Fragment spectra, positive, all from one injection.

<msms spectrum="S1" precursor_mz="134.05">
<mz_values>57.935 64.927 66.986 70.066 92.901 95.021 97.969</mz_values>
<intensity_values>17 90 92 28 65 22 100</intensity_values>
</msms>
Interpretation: Likely inorganic or metal-containing ion. A better scan would help confirm this. (p = 0.78). RT 524 s.

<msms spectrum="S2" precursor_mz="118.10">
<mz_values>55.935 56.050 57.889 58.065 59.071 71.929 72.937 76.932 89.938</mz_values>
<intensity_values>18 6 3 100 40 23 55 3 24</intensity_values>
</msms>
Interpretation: Not annotated. RT 524 s.

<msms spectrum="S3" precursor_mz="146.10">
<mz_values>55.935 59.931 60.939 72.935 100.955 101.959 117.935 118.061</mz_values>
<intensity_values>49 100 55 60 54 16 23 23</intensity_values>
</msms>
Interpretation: Likely inorganic or metal-containing ion. (p = 0.80). RT 524 s.

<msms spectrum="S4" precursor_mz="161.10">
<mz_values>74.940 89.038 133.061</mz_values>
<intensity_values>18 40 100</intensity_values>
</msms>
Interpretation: Likely inorganic or metal-containing ion. A better scan would help confirm this. (p = 0.78). RT 525 s.

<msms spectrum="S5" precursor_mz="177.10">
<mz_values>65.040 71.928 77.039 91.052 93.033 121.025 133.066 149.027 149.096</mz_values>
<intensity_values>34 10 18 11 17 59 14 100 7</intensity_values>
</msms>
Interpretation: Likely inorganic or metal-containing ion. A better scan would help confirm this. (p = 0.78). RT 525 s.

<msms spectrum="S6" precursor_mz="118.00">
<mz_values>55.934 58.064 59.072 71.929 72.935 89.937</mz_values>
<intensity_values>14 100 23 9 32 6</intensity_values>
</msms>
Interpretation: Likely inorganic or metal-containing ion. A better scan would help confirm this. (p = 0.78). RT 525 s.

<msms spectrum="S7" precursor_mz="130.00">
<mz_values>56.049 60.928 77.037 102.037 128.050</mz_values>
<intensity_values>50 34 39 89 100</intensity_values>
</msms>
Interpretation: Likely inorganic or metal-containing ion. A better scan would help confirm this. (p = 0.78). RT 525 s.

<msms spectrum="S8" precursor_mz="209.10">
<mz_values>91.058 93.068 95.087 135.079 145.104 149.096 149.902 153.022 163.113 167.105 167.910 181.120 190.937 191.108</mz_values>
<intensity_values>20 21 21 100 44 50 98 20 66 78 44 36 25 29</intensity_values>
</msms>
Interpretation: Likely inorganic or metal-containing ion. A better scan would help confirm this. (p = 0.78). RT 525 s.

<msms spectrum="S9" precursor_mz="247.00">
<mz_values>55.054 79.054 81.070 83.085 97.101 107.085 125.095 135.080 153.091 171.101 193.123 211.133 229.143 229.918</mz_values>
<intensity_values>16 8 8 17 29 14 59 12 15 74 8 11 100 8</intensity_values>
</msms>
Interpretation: Likely inorganic or metal-containing ion. A better scan would help confirm this. (p = 0.78). RT 526 s.

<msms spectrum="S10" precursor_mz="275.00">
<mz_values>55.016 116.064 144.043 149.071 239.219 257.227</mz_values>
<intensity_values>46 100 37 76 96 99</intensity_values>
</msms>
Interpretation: Likely inorganic or metal-containing ion. A better scan would help confirm this. (p = 0.78). RT 526 s.

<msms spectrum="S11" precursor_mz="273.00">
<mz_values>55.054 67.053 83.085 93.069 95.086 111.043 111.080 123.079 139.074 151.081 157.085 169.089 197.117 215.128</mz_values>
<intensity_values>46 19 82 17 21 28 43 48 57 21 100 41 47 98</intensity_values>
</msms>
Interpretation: Likely inorganic or metal-containing ion. A better scan would help confirm this. (p = 0.78). RT 526 s.

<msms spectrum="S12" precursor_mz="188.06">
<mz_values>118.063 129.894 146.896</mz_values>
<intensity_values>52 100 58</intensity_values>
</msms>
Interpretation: Likely inorganic or metal-containing ion. A better scan would help confirm this. (p = 0.78). RT 526 s.

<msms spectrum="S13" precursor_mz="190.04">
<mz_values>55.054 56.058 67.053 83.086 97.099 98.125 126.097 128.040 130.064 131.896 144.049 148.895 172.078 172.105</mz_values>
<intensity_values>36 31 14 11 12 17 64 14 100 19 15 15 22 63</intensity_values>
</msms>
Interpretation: Likely inorganic or metal-containing ion. A better scan would help confirm this. (p = 0.78). RT 526 s.

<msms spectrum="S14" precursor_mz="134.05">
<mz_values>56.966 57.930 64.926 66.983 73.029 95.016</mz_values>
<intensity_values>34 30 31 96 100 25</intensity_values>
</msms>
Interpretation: Likely inorganic or metal-containing ion. A better scan would help confirm this. (p = 0.78). RT 526 s.

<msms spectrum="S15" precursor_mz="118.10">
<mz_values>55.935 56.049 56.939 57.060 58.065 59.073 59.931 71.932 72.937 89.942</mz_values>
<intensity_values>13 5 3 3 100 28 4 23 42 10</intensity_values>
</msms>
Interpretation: Not annotated. RT 527 s.

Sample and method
Organism: Mus musculus
MS platform: ABI Sciex 5600 TripleTOF
Preparation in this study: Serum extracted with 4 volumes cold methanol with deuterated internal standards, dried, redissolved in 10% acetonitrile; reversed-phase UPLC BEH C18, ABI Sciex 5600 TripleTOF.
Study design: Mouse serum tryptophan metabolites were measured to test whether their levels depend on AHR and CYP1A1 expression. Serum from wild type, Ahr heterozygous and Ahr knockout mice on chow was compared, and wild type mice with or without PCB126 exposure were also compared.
Treatment: none (chow diet)
Material: serum
Genotype: wild type
Study: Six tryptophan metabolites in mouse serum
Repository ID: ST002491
